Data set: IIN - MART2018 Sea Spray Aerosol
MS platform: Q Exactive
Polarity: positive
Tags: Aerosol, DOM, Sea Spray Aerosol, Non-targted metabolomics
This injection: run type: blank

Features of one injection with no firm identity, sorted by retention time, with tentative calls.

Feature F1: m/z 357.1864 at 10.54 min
very strong (70-100%): 357.1866 [C16H30NaO7+ (precursor)]. strong (30-70%): 327.1759 [C15H28NaO6+ (loss of CH2O)]. medium (10-30%): 297.1657 [C14H26NaO5+ (loss of C2H4O2)]. weak (0-10%): 81.0695 [C6H9+] 83.0852 [C6H11+] 90.9761 95.0845 97.1011 99.0799 109.1007 123.1159 155.0583 155.1422 156.8555 185.1523 [C11H21O2+] 220.9316 310.8977 316.1920.
Call: Tentative composition C16H30NaO7+.

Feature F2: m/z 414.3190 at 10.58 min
very strong (70-100%): 271.1525 [C14H23O5+] 311.2932 [C20H39O2+]. strong (30-70%): 89.0593 121.0640 [C8H9O+] 165.0899 [C10H13O2+]. medium (10-30%): 85.1007 [C6H13+] 90.9762 93.0693 [C7H9+] 133.0851 177.1109 209.1169. weak (0-10%): 109.1003 [C8H13+] 139.0750 [C8H11O2+] 147.0799 [C10H11O+] 183.1004 [C10H15O3+] 247.2064 291.2323 397.2950.
Call: Ion C23H44NO5+, likely [M+NH4]+ of C23H40O5; structure open.
Ranked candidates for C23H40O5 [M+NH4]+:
  0.30 CCCCCCC(C)(C)c1ccc(OCCOCCOCCOCCO)cc1
  0.70 other

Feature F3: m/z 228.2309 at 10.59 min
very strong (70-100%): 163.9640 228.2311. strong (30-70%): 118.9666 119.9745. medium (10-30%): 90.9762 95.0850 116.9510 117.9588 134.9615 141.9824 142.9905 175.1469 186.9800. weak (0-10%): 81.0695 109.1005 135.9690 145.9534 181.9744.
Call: Ion formula C14H30NO+; adduct and structure open. Some main peaks are unassigned, so the spectrum may be mixed.

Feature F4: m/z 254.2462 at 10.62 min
very strong (70-100%): 254.2464 [C16H32NO+ (precursor)]. strong (30-70%): 83.0852 [C6H11+] 97.1006 [C7H13+] 219.2095 [C16H27+ (loss of H2O + NH3)] 237.2198 [C16H29O+ (loss of NH3)]. medium (10-30%): 81.0696 [C6H9+] 95.0850 [C7H11+] 97.0642 [C6H9O+] 100.0751 [C5H10NO+] 107.0849 [C8H11+] 109.1006 [C8H13+] 111.0797 [C7H11O+] 111.1162 [C8H15+] 114.0907 [C6H12NO+] 121.1005 [C9H13+] 123.1160 [C9H15+] 135.1160 [C10H15+] 149.1316.
Call: Ion C16H32NO+, likely [M+H]+ of C16H31NO; structure open.

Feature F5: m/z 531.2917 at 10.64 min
very strong (70-100%): 87.0436 [C4H7O2+] 121.0641 [C8H9O+ (*Cc1ccc(O)c(C)c1)] 177.1264 [C12H17O+ (*Cc1cc(C)c(O)c(C(C)(C)C)c1)] 207.1004 [C12H15O3+ (*CCOC(=O)CCc1ccc(O)c(C)c1)]. medium (10-30%): 263.1633 [C16H23O3+ (*CCOC(=O)CCc1cc(C)c(O)c(C(C)(C)C)c1)]. weak (0-10%): 82.0727 90.9762 158.9631 161.0942 163.0743 [C10H11O2+ (*C(=O)CCc1ccc(O)c(C)c1)] 192.1924 200.0204 219.1362 [C14H19O2+ (*C(=O)CCc1cc(C)c(O)c(C(C)(C)C)c1)].
Call: [M+H]+ of C30H42O8, probably Cc1cc(CCC(=O)OCCOCCOCCOC(=O)CCc2cc(C)c(O)c(C(C)(C)C)c2)ccc1O. Class: Benzene and substituted derivatives.
Ranked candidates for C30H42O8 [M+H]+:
  0.72 Cc1cc(CCC(=O)OCCOCCOCCOC(=O)CCc2cc(C)c(O)c(C(C)(C)C)c2)ccc1O
  0.28 other

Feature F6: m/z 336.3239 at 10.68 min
very strong (70-100%): 81.0696 [C6H9+] 89.0592 95.0850 [C7H11+] 151.0956 319.2980 [C22H39O+ (loss of NH3)]. strong (30-70%): 83.0852 [C6H11+] 97.1006 [C7H13+] 109.1004 [C8H13+] 123.1161 [C9H15+] 135.1160 [C10H15+] 301.2869 [C22H37+ (loss of H2O + NH3)] 336.3255 [C22H42NO+ (precursor)]. medium (10-30%): 90.9761 93.0694 [C7H9+] 107.0848 [C8H11+] 121.1005 [C9H13+] 133.1005 [C10H13+] 147.1159 [C11H15+].
Call: Tentative composition C22H42NO+.

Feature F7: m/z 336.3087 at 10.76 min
very strong (70-100%): 89.0592 151.0956 [C6H15O4+]. strong (30-70%): 81.0695 [C6H9+] 83.0851 [C6H11+] 95.0849 [C7H11+] 97.1006 [C7H13+] 109.1005 [C8H13+] 319.2996. medium (10-30%): 85.1007 [C6H13+] 107.0850 [C8H11+] 119.0848 [C9H11+] 121.1004 [C9H13+] 123.1160 [C9H15+] 133.0852 133.1002 [C10H13+] 135.1160 [C10H15+] 161.1317 [C12H17+] 301.2873.
Call: [M+NH4]+ of C18H38O4; probably Triethylene Glycol Monododecyl Ether, CCCCCCCCCCCCOCCOCCOCCO or a near isomer.
Ranked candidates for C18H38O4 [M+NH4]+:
  0.77 Triethylene Glycol Monododecyl Ether, CCCCCCCCCCCCOCCOCCOCCO
  0.03 2-[2-[2-(3-methylundecoxy)ethoxy]ethoxy]ethanol, CCCCCCCCC(C)CCOCCOCCOCCO
  0.20 other

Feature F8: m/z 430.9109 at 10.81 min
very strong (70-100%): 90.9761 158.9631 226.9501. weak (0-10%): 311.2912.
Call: Reads as salt cluster ion (C6H6O12Na7+).

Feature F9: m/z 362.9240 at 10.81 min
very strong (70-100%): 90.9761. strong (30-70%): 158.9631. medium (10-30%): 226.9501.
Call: Reads as salt cluster ion (C5H5O10Na6+).

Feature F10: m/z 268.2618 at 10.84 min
very strong (70-100%): 90.9761 268.2620 [C17H34NO+ (precursor)]. strong (30-70%): 83.0852 [C6H11+] 95.0850 [C7H11+] 97.1007 [C7H13+] 233.2253 [C17H29+ (loss of H2O + NH3)] 251.2353 [C17H31O+ (loss of NH3)]. medium (10-30%): 81.0696 [C6H9+] 97.0643 [C6H9O+] 100.0751 [C5H10NO+] 107.0848 [C8H11+] 109.1004 [C8H13+] 111.1162 [C8H15+] 114.0905 [C6H12NO+] 121.1004 [C9H13+] 135.1160 [C10H15+] 149.1313 158.9633.
Call: Tentative composition C17H34NO+.

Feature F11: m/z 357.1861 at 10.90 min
very strong (70-100%): 357.1863 [C16H30NaO7+ (precursor)]. strong (30-70%): 327.1758 [C15H28NaO6+ (loss of CH2O)]. medium (10-30%): 297.1651 [C14H26NaO5+ (loss of C2H4O2)]. weak (0-10%): 81.0694 83.0852 [C6H11+] 95.0853 97.1007 99.0798 109.1004 123.0408 123.1159 125.1313 135.1163 155.1421 185.0410 185.1526 [C11H21O2+] 209.0766 339.3431.
Call: Tentative composition C16H30NaO7+.

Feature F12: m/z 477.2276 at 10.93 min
very strong (70-100%): 477.2279 [C20H38NaO11+ (precursor)]. medium (10-30%): 327.1759 [C15H28NaO6+] 387.1968 [C17H32NaO8+ (loss of C3H6O3)] 417.2070 [C18H34NaO9+ (loss of C2H4O2)] 447.2175 [C19H36NaO10+ (loss of CH2O)]. weak (0-10%): 83.0852 [C6H11+] 89.0592 [C4H9O2+] 103.0386 [C4H7O3+] 185.0414 [C6H10NaO5+] 185.1525 [C11H21O2+] 198.9923 215.0512 [C7H12NaO6+] 245.0613 [C8H14NaO7+] 275.0247 275.0718 [C9H16NaO8+] 305.0817 [C10H18NaO9+] 357.1866 [C16H30NaO7+] 436.0587.
Call: Tentative composition C20H38NaO11+.

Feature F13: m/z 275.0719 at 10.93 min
very strong (70-100%): 275.0722 [C9H16NaO8+ (precursor)]. medium (10-30%): 215.0514 [C7H12NaO6+ (loss of C2H4O2)] 245.0619 [C8H14NaO7+ (loss of CH2O)]. weak (0-10%): 102.0668 103.0384 [C4H7O3+] 134.0319 143.9420 165.0688 167.0054 176.0064 176.0212 179.0844 184.8829 185.0408 [C6H10NaO5+ (loss of C3H6O3)] 193.1002 194.1080 214.9535 228.9085.
Call: Tentative composition C9H16NaO8+.
Ranked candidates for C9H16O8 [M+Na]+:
  0.28 acetyloxymethoxymethoxymethoxymethoxymethyl acetate, CC(=O)OCOCOCOCOCOC(C)=O
  0.72 other

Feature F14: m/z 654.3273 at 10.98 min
very strong (70-100%): 581.2391 [C29H43O8P2+ (loss of C4H11N)] 637.3011 [C33H51O8P2+ (loss of NH3)]. strong (30-70%): 337.0215 [C11H15O8P2+] 525.1766 [C25H35O8P2+]. medium (10-30%): 147.1158 [C11H15+] 393.0837 [C15H23O8P2+] 469.1144 [C21H27O8P2+]. weak (0-10%): 83.0487 [C5H7O+] 91.0536 141.0688 159.0795 163.0145 175.0144 227.0453 239.0452 [C11H12O4P+] 295.1075 413.0523.
Call: [M+NH4]+ of C33H50O8P2; best candidate, uncertain: CC(C)(C)c1ccc(OP2(=O)OCC3(CO2)COP(=O)(Oc2ccc(C(C)(C)C)cc2C(C)(C)C)OC3)c(C(C)(C)C)c1. Class: Organic phosphoric acids and derivatives.
Ranked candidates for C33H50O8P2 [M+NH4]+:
  0.66 CC(C)(C)c1ccc(OP2(=O)OCC3(CO2)COP(=O)(Oc2ccc(C(C)(C)C)cc2C(C)(C)C)OC3)c(C(C)(C)C)c1
  0.34 other

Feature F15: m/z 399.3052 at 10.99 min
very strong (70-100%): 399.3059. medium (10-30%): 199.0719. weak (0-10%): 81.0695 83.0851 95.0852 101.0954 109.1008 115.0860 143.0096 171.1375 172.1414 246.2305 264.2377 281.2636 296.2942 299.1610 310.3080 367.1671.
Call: Ion formula C21H44NaO5+; adduct and structure open. Another ion of the same compound would help confirm this.

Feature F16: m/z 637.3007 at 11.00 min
very strong (70-100%): 581.2393 [C29H43O8P2+ (loss of C4H8)]. strong (30-70%): 337.0215 [C11H15O8P2+] 525.1770 [C25H35O8P2+]. medium (10-30%): 83.0488 [C5H7O+] 147.1157 [C11H15+] 393.0839 [C15H23O8P2+] 469.1143 [C21H27O8P2+] 637.3010 [C33H51O8P2+ (precursor)]. weak (0-10%): 91.0537 108.0881 141.0689 159.0796 163.0145 175.0147 227.0457 239.0464 295.1065 413.0536.
Call: [M+H]+ of C33H50O8P2; best candidate, uncertain: CC(C)(C)c1ccc(OP2(=O)OCC3(CO2)COP(=O)(Oc2ccc(C(C)(C)C)cc2C(C)(C)C)OC3)c(C(C)(C)C)c1. Class: Organic phosphoric acids and derivatives.
Ranked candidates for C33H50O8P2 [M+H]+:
  0.65 CC(C)(C)c1ccc(OP2(=O)OCC3(CO2)COP(=O)(Oc2ccc(C(C)(C)C)cc2C(C)(C)C)OC3)c(C(C)(C)C)c1
  0.35 other

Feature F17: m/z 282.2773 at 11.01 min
very strong (70-100%): 282.2773 [C18H36NO+ (precursor)]. strong (30-70%): 81.0695 [C6H9+] 83.0851 [C6H11+] 95.0849 [C7H11+] 97.1006 [C7H13+] 135.1159 [C10H15+] 247.2405 [C18H31+ (loss of H2O + NH3)] 265.2509 [C18H33O+ (loss of NH3)]. medium (10-30%): 93.0693 [C7H9+] 97.0642 [C6H9O+] 100.0750 [C5H10NO+] 107.0848 [C8H11+] 109.1005 [C8H13+] 111.0797 [C7H11O+] 111.1161 [C8H15+] 114.0906 [C6H12NO+] 121.1004 [C9H13+] 149.1315 [C11H17+].
Call: Tentatively the lipid FA 18:1 amide (C18H35NO, [M+H]+).

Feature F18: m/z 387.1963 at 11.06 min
very strong (70-100%): 387.1966 [C17H32NaO8+ (precursor)]. strong (30-70%): 327.1756 [C15H28NaO6+ (loss of C2H4O2)]. medium (10-30%): 357.1861 [C16H30NaO7+ (loss of CH2O)]. weak (0-10%): 81.0693 83.0851 [C6H11+] 87.0434 99.0799 121.0635 123.1162 155.1418 [C10H19O+] 177.1267 178.1297 185.0408 185.1525 [C11H21O2+] 207.1002 [C12H15O3+] 208.1033 215.0506 [C7H12NaO6+] 297.1653 [C14H26NaO5+ (loss of C3H6O3)].
Call: Tentative composition C17H32NaO8+.

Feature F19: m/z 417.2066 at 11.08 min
very strong (70-100%): 417.2070 [C18H34NaO9+ (precursor)]. strong (30-70%): 327.1757 [C15H28NaO6+ (loss of C3H6O3)]. medium (10-30%): 357.1862 [C16H30NaO7+ (loss of C2H4O2)] 387.1968 [C17H32NaO8+ (loss of CH2O)]. weak (0-10%): 81.0697 83.0852 [C6H11+] 99.0800 103.0382 [C4H7O3+] 123.1159 125.1320 149.0222 [C8H5O3+] 155.1420 [C10H19O+] 185.0409 185.1525 [C11H21O2+] 215.0511 [C7H12NaO6+] 245.0616 [C8H14NaO7+] 297.1655 [C14H26NaO5+] 357.2290.
Call: Ion C18H34NaO9+, likely [M+Na]+ of C18H34O9; structure open. Another ion of the same compound would help confirm this.

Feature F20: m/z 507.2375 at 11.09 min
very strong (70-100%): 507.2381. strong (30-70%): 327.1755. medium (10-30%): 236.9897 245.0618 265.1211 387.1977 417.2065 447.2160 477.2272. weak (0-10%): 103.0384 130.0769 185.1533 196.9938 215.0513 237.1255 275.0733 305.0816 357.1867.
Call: Losses from the precursor: CH2O to 477.2272, C2H4O2 to 447.2160, C6H12O6 to 327.1755. No formula scored well. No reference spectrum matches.

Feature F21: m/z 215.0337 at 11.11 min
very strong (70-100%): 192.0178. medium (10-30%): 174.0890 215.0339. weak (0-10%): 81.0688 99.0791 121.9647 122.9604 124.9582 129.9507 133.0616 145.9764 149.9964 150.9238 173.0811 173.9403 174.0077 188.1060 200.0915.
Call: Reads as iron adduct ion (FeC6H13N3O2+).

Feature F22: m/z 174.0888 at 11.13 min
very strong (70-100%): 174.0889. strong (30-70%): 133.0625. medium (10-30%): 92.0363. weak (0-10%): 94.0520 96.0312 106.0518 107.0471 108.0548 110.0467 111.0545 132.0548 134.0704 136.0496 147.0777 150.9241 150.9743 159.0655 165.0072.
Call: Losses from the precursor: HCN to 147.0777. No formula scored well. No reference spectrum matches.

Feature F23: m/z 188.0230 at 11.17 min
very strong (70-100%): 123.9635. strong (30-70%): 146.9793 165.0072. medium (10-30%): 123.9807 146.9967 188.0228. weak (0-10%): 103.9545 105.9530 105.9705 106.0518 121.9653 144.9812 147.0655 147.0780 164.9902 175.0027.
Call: Reads as iron adduct ion (FeC5H12N2O2+).

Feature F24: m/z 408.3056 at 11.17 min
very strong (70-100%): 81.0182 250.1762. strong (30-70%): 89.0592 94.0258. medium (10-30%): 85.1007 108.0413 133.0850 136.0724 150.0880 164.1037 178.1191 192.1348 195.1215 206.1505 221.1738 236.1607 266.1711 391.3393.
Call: No formula scored well. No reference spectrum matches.

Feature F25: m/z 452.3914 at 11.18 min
very strong (70-100%): 89.0592. strong (30-70%): 133.0850. medium (10-30%): 85.1008 [C6H13+] 177.1112 239.1472 [C10H23O6+] 435.3661 [C24H51O6+ (loss of NH3)]. weak (0-10%): 83.0851 95.0851 97.1006 107.0697 111.0799 [C7H11O+] 111.1164 117.0907 130.0854 149.0227 151.0959 [C6H15O4+] 195.1215 [C8H19O5+] 285.2772.
Call: [M+NH4]+ of C24H50O6; a weak lead is CCCCCCCCCCCCCCOCCOCCOCCOCCOCCO or something close to it.
Ranked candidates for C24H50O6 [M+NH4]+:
  0.54 CCCCCCCCCCCCCCOCCOCCOCCOCCOCCO
  0.46 other
